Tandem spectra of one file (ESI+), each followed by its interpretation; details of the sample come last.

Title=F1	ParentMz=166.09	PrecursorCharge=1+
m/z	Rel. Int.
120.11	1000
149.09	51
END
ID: Composition C9H12NO2+; not identified further. Observed at 14.2 min. Collision energy 35.

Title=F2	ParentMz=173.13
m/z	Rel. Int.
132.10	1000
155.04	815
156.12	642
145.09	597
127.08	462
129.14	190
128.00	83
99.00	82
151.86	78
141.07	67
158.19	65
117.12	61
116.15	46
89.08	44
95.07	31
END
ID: Best ion formula, uncertain: C8H17N2O2+. Another ion of the same compound would help confirm this. Observed at 12.0 min. Collision energy 35.

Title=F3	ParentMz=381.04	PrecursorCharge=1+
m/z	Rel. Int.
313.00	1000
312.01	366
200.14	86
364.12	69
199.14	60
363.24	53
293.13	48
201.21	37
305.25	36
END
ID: Reads as inorganic or metal-containing ion. This scan alone may not settle the call. (p = 0.78). Observed at 14.1 min. Collision energy 35.

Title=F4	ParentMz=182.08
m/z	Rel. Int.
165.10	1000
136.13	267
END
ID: Composition C9H12NO3+; not identified further. This scan alone may not settle the call. Observed at 12.0 min. Collision energy 35.

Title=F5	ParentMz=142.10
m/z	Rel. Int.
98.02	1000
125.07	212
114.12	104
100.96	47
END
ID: Best ion formula, uncertain: C6H12N3O+. This scan alone may not settle the call. Observed at 14.0 min. Collision energy 35.

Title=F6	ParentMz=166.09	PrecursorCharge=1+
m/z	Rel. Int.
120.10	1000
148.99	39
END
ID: Best ion formula, uncertain: C9H12NO2+. This scan alone may not settle the call. Observed at 14.3 min. Collision energy 35.

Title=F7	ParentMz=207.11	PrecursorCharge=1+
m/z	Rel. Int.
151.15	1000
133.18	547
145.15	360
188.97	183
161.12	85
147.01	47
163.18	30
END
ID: Composition C11H15N2O2+; not identified further. Another ion of the same compound would help confirm this. Observed at 14.2 min. Collision energy 35.

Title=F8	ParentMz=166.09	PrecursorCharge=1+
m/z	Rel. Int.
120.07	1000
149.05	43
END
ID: Composition C9H12NO2+; not identified further. This scan alone may not settle the call. Observed at 14.3 min. Collision energy 35.

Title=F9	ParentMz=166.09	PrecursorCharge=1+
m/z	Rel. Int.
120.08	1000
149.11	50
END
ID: Composition C9H12NO2+; not identified further. Observed at 14.2 min. Collision energy 35.

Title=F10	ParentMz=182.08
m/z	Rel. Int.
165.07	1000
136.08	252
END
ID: Composition C9H12NO3+; not identified further. This scan alone may not settle the call. Observed at 12.1 min. Collision energy 35.

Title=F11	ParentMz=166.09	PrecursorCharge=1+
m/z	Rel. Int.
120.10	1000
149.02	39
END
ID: Best ion formula, uncertain: C9H12NO2+. This scan alone may not settle the call. Observed at 14.2 min. Collision energy 35.

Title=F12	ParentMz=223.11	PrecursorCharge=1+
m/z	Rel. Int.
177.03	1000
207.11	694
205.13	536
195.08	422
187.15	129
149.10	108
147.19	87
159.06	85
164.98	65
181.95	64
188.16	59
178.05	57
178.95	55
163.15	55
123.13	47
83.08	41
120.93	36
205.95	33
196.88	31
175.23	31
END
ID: Best ion formula, uncertain: C11H15N2O3+. Another ion of the same compound would help confirm this. Observed at 12.0 min. Collision energy 35.

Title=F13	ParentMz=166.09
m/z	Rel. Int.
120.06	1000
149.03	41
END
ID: Best ion formula, uncertain: C9H12NO2+. Observed at 14.2 min. Collision energy 35.

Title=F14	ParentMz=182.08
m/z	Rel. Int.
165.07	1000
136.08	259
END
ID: Composition C9H12NO3+; not identified further. This scan alone may not settle the call. Observed at 12.0 min. Collision energy 35.

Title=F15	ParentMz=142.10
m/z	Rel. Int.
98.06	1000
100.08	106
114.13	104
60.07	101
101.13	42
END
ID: Best ion formula, uncertain: C6H12N3O+. This scan alone may not settle the call. (p = 0.89). Observed at 12.7 min. Collision energy 35.

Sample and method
Listed for the study as a whole: Solanum lycopersicum, Solanum peruvianum, Solanum pennellii, Solanum galapagense
Acquired on: LTQ-FT (Thermo Fisher Scientific)
Sample metadata: cultivar: LA1777; tissue: fruit; organism: Solanum habrochaites
Title: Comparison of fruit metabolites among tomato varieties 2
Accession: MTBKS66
